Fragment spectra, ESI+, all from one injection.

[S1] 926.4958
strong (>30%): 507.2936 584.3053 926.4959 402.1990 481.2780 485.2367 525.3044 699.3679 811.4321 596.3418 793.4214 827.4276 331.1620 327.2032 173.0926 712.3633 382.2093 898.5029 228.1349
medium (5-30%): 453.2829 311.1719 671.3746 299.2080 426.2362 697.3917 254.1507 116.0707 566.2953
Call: Precursor loses CO to 898.5029. Small ions: 116.0707 C5H10NO2+. Elutes at 157 s.

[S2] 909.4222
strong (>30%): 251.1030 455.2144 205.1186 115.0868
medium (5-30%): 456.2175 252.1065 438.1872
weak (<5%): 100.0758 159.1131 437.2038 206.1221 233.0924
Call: Ion formula probably C40H61N8O16+. Another ion of the same compound would help confirm this. Elutes at 117 s.

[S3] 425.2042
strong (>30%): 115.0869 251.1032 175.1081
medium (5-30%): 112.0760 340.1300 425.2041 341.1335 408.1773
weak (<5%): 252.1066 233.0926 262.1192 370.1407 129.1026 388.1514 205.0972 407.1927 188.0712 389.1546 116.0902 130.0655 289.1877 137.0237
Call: Ion formula probably C19H29N4O7+. This scan alone may not settle the call. Elutes at 95 s.

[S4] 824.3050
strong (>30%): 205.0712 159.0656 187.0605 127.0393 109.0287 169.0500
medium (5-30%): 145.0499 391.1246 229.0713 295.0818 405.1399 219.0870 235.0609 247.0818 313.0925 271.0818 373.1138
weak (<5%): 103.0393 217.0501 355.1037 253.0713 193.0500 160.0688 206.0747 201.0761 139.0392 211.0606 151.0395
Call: Peaks explained: 205.0712 C8H13O6+, 159.0656 C7H11O4+. C31H54NO24+; most likely C31H50O24 as [M+NH4]+. No structure assigned. Elutes at 127 s.

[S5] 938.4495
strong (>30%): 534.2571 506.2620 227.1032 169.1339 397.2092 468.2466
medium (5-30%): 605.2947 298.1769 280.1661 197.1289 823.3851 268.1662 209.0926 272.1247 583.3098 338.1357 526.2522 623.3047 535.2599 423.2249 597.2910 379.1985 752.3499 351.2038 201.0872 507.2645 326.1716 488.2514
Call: Small ions: 169.1339 C9H17N2O+. Elutes at 136 s.

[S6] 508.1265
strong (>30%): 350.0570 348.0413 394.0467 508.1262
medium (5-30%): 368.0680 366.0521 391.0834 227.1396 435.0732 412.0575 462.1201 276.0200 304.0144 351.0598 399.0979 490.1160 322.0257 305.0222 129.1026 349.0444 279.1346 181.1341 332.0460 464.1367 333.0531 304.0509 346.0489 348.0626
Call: Precursor loses H2O to 490.1160, CH2O2 to 462.1201. Small ions: 129.1026 C6H13N2O+. Elutes at 91 s.

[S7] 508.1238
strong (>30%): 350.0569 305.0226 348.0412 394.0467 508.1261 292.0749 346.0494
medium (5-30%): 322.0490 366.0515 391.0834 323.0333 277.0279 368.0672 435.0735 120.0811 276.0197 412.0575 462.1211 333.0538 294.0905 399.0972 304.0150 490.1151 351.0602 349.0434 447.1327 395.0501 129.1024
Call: Precursor loses H2O to 490.1151. Small ions: 129.1024 C6H13N2O+, 120.0811 C8H10N+. Commonly read as 120.0811 (phenylalanine immonium), though other structures fit. Elutes at 117 s.

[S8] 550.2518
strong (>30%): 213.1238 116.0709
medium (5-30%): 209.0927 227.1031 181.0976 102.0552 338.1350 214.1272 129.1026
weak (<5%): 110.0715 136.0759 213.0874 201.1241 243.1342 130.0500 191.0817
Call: Small ions: 129.1026 C6H13N2O+, 116.0709 C5H10NO2+, 102.0552 C4H8NO2+. Elutes at 128 s.

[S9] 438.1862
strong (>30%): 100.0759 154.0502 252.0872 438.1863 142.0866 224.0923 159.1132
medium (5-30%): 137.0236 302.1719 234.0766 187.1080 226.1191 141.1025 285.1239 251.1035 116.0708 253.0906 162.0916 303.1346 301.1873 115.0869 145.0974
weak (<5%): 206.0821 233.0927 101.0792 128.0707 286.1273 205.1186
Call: Ion formula probably C20H28N3O8+. Another ion of the same compound would help confirm this. Elutes at 116 s.

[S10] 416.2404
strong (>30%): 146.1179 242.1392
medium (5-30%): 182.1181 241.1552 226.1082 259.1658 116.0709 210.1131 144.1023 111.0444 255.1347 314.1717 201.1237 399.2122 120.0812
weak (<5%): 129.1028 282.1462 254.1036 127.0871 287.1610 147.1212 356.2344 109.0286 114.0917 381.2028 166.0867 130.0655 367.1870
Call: Small ions: 146.1179 C7H16NO2+, 144.1023 C7H14NO2+, 120.0812 C8H10N+, 116.0709 C5H10NO2+, 111.0444 C6H7O2+. Ranked ion formulas (unconfirmed): C19H34N3O7+ 0.34. Elutes at 158 s.

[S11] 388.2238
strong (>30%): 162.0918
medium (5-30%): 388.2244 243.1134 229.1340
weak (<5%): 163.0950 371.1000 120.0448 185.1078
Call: Ranked ion formulas (unconfirmed): C21H30N3O4+ 0.35. Elutes at 151 s.

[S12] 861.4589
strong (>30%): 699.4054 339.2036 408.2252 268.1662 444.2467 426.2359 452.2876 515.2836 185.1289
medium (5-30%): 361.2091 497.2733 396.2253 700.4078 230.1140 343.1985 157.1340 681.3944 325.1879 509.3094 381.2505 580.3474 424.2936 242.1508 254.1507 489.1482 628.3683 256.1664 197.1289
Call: Precursor loses C6H10O5 to 699.4054, C6H12O6 to 681.3944. Small ions: 157.1340 C8H17N2O+. Elutes at 151 s.

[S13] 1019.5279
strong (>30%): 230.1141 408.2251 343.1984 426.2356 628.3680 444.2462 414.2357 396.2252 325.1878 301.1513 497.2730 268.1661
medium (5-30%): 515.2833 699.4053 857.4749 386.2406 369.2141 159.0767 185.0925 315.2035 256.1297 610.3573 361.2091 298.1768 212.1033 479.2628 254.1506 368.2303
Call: Precursor loses C6H10O5 to 857.4749. Elutes at 156 s.

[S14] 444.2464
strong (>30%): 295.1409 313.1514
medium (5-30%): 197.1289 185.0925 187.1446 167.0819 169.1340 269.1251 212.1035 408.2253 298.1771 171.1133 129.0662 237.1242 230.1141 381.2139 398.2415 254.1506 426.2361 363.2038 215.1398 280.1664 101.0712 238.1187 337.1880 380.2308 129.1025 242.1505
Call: Precursor loses H2O to 426.2361, 2 H2O to 408.2253, CH2O2 to 398.2415. Fragment formulas: 313.1514 C13H21N4O5+, 295.1409 C13H19N4O4+. Ion formula probably C19H34N5O7+. Elutes at 143 s.

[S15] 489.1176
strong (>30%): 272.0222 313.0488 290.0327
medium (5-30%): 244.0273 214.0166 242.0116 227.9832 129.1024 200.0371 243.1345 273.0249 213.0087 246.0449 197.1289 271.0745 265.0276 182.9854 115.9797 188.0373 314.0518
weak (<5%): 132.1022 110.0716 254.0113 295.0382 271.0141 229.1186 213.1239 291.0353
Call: Ranked ion formulas (unconfirmed): C19H25N2O11S+ 0.58. Top candidate: [M+H]+ of C19H24N2O11S. Assuming C19H25N2O11S+: main product ions: 313.0488 C12H13N2O6S+, 290.0327 C10H12NO7S+, 272.0222 C10H10NO6S+, 244.0273 C9H10NO5S+, 242.0116 C9H8NO5S+, 214.0166 C8H8NO4S+. Elutes at 129 s.

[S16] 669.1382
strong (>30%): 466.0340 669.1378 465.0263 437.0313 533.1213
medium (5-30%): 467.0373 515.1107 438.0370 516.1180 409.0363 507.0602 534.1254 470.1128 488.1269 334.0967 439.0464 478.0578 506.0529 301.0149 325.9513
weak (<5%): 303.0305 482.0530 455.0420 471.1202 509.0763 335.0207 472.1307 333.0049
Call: Ranked ion formulas (unconfirmed): C31H29N2O13S+ 0.21. Elutes at 150 s.

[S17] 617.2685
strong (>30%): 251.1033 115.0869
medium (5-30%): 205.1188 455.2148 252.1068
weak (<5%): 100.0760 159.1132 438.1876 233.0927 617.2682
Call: Precursor loses C6H10O5 to 455.2148. Small ions: 115.0869 C5H11N2O+. Ranked ion formulas (unconfirmed): C29H42N2NaO11+ 0.16; C31H41N2O11+ 0.11. Elutes at 107 s.

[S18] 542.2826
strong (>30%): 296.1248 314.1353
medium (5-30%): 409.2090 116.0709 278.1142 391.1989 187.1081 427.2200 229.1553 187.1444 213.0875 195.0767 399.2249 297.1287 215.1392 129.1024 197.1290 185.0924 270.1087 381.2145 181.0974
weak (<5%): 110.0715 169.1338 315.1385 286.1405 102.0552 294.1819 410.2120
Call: C24H40N5O9+; most likely C24H39N5O9 as [M+H]+. No structure assigned. This scan alone may not settle the call. Elutes at 147 s.

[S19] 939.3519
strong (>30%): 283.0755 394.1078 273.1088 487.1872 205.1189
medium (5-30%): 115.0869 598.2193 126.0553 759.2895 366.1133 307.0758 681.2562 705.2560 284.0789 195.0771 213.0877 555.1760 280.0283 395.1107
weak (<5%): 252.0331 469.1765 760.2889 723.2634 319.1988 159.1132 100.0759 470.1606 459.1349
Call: Precursor loses C6H12O6 to 759.2895. Small ions: 126.0553 C6H8NO2+, 115.0869 C5H11N2O+. Elutes at 114 s.

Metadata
Sample origin: Streptomyces sp.
Acquired on: Q Exactive
Run details: extract: methanol; time: 14 days; method: C18 reversed phase, positive mode DDA, Q Exactive; medium: ISP-2 agar; material: culture extract
Dataset: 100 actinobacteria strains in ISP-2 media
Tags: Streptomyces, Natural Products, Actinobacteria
